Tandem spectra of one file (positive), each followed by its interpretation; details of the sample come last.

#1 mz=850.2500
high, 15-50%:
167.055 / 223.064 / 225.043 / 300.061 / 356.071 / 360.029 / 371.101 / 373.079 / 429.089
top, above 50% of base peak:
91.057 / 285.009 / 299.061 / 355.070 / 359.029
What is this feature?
Reads as siloxane background ion. (p = 0.95). tR 553 s.

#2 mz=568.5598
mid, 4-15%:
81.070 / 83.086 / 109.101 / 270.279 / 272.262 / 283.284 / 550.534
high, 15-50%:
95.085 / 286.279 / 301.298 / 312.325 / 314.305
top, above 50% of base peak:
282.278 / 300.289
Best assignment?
Fragments with one fitting formula: 109.101 C8H13+, 95.085 C7H11+, 83.086 C6H11+, 81.070 C6H9+. tR 558 s.

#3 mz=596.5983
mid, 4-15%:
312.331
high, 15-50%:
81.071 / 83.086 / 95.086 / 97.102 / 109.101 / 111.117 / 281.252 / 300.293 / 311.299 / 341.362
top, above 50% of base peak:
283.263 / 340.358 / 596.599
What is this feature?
Best ion formula, uncertain: C38H78NO3+. (p = 0.59). tR 564 s.
Fragment ions: 81.071 = C6H9+; 83.086 = C6H11+; 95.086 = C7H11+; 97.102 = C7H13+; 109.101 = C8H13+; 111.117 = C8H15+; 283.263 = C18H35O2+; 340.358 = C22H46NO+; 596.599 = precursor

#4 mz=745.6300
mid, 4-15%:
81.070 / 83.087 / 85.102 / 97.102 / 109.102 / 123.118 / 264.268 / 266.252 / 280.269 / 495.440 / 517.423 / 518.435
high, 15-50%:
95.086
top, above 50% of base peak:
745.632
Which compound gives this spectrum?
Ranked ion formulas (unconfirmed): C42H85N2O8+, score 0.19. Fragments with one fitting formula: 123.118 C9H15+, 109.102 C8H13+, 97.102 C7H13+, 95.086 C7H11+, 85.102 C6H13+, 83.087 C6H11+, 81.070 C6H9+. tR 565 s.

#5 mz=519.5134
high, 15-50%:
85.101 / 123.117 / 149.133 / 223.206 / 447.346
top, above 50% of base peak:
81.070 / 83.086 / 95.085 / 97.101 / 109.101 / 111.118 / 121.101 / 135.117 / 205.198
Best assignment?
Ranked ion formulas (unconfirmed): C35H67O2+, score 0.41. Fragments with one fitting formula: 149.133 C11H17+, 135.117 C10H15+, 123.117 C9H15+, 121.101 C9H13+, 111.118 C8H15+, 109.101 C8H13+, 97.101 C7H13+, 95.085 C7H11+, 85.101 C6H13+, 83.086 C6H11+, 81.070 C6H9+. tR 566 s.

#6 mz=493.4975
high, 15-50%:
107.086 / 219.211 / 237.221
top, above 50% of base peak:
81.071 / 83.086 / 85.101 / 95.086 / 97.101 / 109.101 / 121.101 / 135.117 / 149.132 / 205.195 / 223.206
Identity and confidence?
Best ion formula, uncertain: C33H65O2+. (p = 0.52). tR 566 s.
Fragment ions: 81.071 = C6H9+; 83.086 = C6H11+; 85.101 = C6H13+; 95.086 = C7H11+; 97.101 = C7H13+; 107.086 = C8H11+; 109.101 = C8H13+; 121.101 = C9H13+; 135.117 = C10H15+; 149.132 = C11H17+; 205.195 = C15H25+; 219.211 = C16H27+; 223.206 = C15H27O+; 237.221 = C16H29O+
Chance of each structure for C33H64O2 [M+H]+: 0.17 heptadecyl (Z)-hexadec-9-enoate, CCCCCCC=CCCCCCCCC(=O)OCCCCCCCCCCCCCCCCC; 0.83 none of these

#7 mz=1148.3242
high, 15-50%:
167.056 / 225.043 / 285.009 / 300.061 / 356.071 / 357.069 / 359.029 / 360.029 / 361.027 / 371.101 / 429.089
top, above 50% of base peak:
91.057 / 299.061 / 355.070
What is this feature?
Reads as siloxane background ion. (p = 0.95). tR 569 s.

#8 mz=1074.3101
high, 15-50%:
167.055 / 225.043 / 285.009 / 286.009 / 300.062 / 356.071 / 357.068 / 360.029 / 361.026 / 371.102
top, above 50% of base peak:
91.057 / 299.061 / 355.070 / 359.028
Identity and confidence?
Reads as siloxane background ion. (p = 0.95). tR 570 s.

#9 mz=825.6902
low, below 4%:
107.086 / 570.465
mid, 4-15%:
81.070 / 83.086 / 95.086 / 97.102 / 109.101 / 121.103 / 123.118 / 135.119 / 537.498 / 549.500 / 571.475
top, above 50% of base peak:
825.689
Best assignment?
Best ion formula, uncertain: C51H94NaO6+. (p = 0.63). tR 574 s.
Fragment ions: 81.070 = C6H9+; 83.086 = C6H11+; 95.086 = C7H11+; 97.102 = C7H13+; 107.086 = C8H11+; 109.101 = C8H13+; 537.498 = C36H66NaO+; 549.500 = C37H66NaO+; 825.689 = precursor

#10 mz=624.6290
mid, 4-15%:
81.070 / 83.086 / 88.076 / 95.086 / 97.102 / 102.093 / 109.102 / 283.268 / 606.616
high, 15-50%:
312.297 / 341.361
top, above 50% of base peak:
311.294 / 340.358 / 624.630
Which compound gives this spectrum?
[M+H]+ of C40H81NO3; a weak lead is 2-[2-hydroxyethyl(octadecyl)amino]ethyl octadecanoate, CCCCCCCCCCCCCCCCCCN(CCO)CCOC(=O)CCCCCCCCCCCCCCCCC or something close to it. Class: Fatty Acyls. (p = 0.68). tR 576 s.
Fragment ions: 81.070 = C6H9+; 83.086 = C6H11+; 88.076 = C4H10NO+; 95.086 = C7H11+; 97.102 = C7H13+; 102.093 = C5H12NO+; 109.102 = C8H13+; 311.294 = C20H39O2+; 340.358 = C22H46NO+; 606.616 = C40H80NO2+; 624.630 = precursor
Chance of each structure for C40H81NO3 [M+H]+: 0.68 2-[2-hydroxyethyl(octadecyl)amino]ethyl octadecanoate, CCCCCCCCCCCCCCCCCCN(CCO)CCOC(=O)CCCCCCCCCCCCCCCCC; 0.32 none of these

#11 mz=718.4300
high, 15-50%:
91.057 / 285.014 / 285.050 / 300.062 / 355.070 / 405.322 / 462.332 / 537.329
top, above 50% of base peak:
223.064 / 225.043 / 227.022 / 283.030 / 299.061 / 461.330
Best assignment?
Reads as siloxane background ion. (p = 0.95). tR 577 s.

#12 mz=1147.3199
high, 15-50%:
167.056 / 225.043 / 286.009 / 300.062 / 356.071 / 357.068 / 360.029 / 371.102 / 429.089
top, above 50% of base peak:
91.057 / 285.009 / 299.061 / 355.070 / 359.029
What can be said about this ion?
Reads as siloxane background ion. (p = 0.95). tR 581 s.

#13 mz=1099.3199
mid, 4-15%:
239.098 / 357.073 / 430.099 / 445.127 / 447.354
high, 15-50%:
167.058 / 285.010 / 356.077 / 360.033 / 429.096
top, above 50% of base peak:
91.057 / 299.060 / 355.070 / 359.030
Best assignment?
Reads as siloxane background ion. (p = 0.95). tR 581 s.

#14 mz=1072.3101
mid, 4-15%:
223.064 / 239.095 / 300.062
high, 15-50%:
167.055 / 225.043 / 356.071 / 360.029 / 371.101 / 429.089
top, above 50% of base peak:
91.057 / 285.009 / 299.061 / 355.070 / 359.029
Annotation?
Reads as siloxane background ion. (p = 0.95). tR 582 s.

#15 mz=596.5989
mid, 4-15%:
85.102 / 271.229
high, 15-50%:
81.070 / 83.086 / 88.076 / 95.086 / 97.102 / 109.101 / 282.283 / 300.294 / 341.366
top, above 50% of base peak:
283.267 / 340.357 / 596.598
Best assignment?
Best ion formula, uncertain: C38H78NO3+. (p = 0.55). tR 591 s.
Fragment ions: 81.070 = C6H9+; 83.086 = C6H11+; 85.102 = C6H13+; 88.076 = C4H10NO+; 95.086 = C7H11+; 97.102 = C7H13+; 109.101 = C8H13+; 340.357 = C22H46NO+; 596.598 = precursor

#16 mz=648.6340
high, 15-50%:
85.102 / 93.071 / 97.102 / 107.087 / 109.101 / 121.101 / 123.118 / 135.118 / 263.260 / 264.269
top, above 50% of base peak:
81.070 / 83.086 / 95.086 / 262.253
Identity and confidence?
Ranked ion formulas (unconfirmed): C42H82NO3+, score 0.20. Fragments with one fitting formula: 123.118 C9H15+, 121.101 C9H13+, 109.101 C8H13+, 107.087 C8H11+, 97.102 C7H13+, 95.086 C7H11+, 93.071 C7H9+, 85.102 C6H13+, 83.086 C6H11+, 81.070 C6H9+. tR 594 s.

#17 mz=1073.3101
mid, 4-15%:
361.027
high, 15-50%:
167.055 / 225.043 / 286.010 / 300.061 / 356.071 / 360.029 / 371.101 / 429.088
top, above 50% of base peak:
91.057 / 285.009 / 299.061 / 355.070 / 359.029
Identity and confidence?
Reads as siloxane background ion. (p = 0.95). tR 594 s.

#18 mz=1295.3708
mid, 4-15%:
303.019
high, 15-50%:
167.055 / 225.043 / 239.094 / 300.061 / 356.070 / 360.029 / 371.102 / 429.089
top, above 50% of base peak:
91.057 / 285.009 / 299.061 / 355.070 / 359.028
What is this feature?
Reads as siloxane background ion. (p = 0.95). tR 595 s.

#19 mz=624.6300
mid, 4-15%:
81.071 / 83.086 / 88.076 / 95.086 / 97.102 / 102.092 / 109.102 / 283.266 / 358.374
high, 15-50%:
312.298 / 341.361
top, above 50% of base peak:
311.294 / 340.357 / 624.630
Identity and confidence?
[M+H]+ of C40H81NO3; a weak lead is 2-[2-hydroxyethyl(octadecyl)amino]ethyl octadecanoate, CCCCCCCCCCCCCCCCCCN(CCO)CCOC(=O)CCCCCCCCCCCCCCCCC or something close to it. Class: Fatty Acyls. (p = 0.68). tR 597 s.
Fragment ions: 81.071 = C6H9+; 83.086 = C6H11+; 88.076 = C4H10NO+; 95.086 = C7H11+; 97.102 = C7H13+; 102.092 = C5H12NO+; 109.102 = C8H13+; 283.266 = C18H35O2+; 311.294 = C20H39O2+; 340.357 = C22H46NO+; 624.630 = precursor
Chance of each structure for C40H81NO3 [M+H]+: 0.68 2-[2-hydroxyethyl(octadecyl)amino]ethyl octadecanoate, CCCCCCCCCCCCCCCCCCN(CCO)CCOC(=O)CCCCCCCCCCCCCCCCC; 0.32 none of these

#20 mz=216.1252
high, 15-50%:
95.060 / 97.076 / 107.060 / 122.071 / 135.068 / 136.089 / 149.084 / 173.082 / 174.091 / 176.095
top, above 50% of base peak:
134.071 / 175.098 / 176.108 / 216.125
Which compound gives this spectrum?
Fragments with one fitting formula: 97.076 C5H9N2+, 95.060 C5H7N2+. tR 598 s.

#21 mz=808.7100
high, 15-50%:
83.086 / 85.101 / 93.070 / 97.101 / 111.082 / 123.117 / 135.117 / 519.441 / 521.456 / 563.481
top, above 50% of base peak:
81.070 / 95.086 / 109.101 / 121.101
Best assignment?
Fragments with one fitting formula: 135.117 C10H15+, 121.101 C9H13+, 111.082 C7H11O+, 109.101 C8H13+, 97.101 C7H13+, 95.086 C7H11+, 93.070 C7H9+, 85.101 C6H13+, 83.086 C6H11+, 81.070 C6H9+. tR 599 s.

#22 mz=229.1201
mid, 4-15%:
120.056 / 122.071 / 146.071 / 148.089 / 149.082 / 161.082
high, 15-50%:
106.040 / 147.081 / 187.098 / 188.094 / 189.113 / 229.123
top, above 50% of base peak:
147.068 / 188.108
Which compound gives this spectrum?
Best ion formula, uncertain: C11H13N6+. tR 600 s.

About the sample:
Instrument: Q Exactive
Preparation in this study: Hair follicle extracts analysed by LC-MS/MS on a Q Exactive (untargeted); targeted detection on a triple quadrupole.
This injection: run type: standard
Data set: hair follicles propimycin detection
